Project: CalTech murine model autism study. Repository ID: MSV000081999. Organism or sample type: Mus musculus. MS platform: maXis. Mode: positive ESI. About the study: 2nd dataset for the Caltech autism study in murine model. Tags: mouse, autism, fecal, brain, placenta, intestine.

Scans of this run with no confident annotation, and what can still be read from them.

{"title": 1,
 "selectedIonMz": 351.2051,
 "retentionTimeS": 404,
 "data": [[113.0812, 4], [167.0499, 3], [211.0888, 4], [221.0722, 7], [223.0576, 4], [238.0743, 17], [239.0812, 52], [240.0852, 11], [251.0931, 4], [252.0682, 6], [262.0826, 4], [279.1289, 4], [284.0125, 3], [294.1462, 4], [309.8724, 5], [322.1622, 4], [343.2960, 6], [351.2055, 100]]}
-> [M+H]+ of C22H26N2O2; probably 1,4-Bis(butylamino)anthracene-9,10-dione, CCCCNc1ccc(NCCCC)c2c1C(=O)c1ccccc1C2=O or a near isomer. Likely class: Anthracenes. This scan alone may not settle the call. Confidence 0.70.
Fragment ions: 167.0499 C12H7O+ | 221.0722 C14H9N2O+ | 239.0812 C14H11N2O2+ | 294.1462 C19H20NO2+ (C3H7N lost) | 351.2055 C22H27N2O2+ (precursor)
Possible structures for C22H26N2O2 [M+H]+ (probability): 1,4-Bis(butylamino)anthracene-9,10-dione, CCCCNc1ccc(NCCCC)c2c1C(=O)c1ccccc1C2=O (0.14) | 1-amino-4-(octylamino)anthracene-9,10-dione, CCCCCCCCNc1ccc(N)c2c1C(=O)c1ccccc1C2=O (0.13) | not listed (0.73)

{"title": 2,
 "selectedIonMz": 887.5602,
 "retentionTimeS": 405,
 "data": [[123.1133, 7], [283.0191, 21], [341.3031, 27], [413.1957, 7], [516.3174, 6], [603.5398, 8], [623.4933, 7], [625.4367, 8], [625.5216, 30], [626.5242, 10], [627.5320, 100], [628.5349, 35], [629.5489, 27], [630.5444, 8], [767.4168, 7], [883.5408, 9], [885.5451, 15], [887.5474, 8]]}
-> Ion C47H84O13P+, likely [M+H]+ of C47H83O13P; structure open. Likely class: Glycerophospholipids. Confidence 0.74.
Fragment ions: 283.0191 C8H12O9P+ | 341.3031 C21H41O3+ | 625.5216 C41H69O4+ | 627.5320 C41H71O4+ | 629.5489 C41H73O4+

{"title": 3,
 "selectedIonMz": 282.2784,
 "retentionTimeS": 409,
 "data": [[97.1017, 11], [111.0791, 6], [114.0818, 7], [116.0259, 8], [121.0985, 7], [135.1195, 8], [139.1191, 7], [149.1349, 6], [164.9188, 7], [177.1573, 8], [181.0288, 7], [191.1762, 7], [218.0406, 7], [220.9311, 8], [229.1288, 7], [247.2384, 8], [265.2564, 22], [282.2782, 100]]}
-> Composition C18H36NO+; not identified further.

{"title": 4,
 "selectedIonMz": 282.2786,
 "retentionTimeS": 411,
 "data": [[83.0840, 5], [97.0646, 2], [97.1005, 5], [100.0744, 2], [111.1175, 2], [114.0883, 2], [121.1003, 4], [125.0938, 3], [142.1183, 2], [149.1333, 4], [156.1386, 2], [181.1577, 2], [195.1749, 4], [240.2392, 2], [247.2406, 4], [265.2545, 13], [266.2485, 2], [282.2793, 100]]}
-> Composition C18H36NO+; not identified further. Confidence 0.99.
Fragment ions: 83.0840 C6H11+ | 97.0646 C6H9O+ | 97.1005 C7H13+ | 100.0744 C5H10NO+ | 111.1175 C8H15+ | 121.1003 C9H13+ | 149.1333 C11H17+ | 156.1386 C9H18NO+ | 181.1577 C12H21O+ | 195.1749 C13H23O+ (C5H13N lost) | 247.2406 C18H31+ (H2O + NH3 lost) | 266.2485 C17H32NO+ (CH4 lost) | 282.2793 C18H36NO+ (precursor)

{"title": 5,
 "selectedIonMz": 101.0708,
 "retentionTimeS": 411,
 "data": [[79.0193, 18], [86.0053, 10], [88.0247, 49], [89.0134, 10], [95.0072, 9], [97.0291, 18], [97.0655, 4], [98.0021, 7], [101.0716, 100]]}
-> Ion formula probably C4H9N2O+. This scan alone may not settle the call.

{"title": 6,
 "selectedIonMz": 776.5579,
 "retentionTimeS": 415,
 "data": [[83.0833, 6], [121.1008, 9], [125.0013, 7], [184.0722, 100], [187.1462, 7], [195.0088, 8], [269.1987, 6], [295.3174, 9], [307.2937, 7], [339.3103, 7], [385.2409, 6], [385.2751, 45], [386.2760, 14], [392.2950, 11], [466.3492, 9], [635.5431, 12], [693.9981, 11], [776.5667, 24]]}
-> Ion formula probably C45H79NO7P+. Likely class: Glycerophospholipids. Confidence 0.78.
Fragment ions: 121.1008 C9H13+ | 184.0722 C5H15NO4P+ | 187.1462 C14H19+ | 392.2950 C27H38NO+ | 635.5431 C43H71O3+

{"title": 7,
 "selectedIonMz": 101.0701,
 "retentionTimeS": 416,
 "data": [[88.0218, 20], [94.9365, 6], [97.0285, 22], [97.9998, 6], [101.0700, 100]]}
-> Ion formula probably C4H9N2O+. This scan alone may not settle the call.

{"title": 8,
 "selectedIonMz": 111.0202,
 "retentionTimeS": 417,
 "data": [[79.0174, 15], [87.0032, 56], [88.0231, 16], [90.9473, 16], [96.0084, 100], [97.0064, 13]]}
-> Ion formula probably C2H8O3P+. This scan alone may not settle the call. Some main peaks are unassigned, so the spectrum may be mixed.
